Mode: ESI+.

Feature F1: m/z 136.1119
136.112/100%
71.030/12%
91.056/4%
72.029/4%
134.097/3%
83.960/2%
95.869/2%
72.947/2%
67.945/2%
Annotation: Ion formula C9H14N+; adduct and structure open. Retention time: 7.1 min.

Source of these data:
Organism listed for the study: Law enforcement seizures, Powder
Extract: methanol
Material: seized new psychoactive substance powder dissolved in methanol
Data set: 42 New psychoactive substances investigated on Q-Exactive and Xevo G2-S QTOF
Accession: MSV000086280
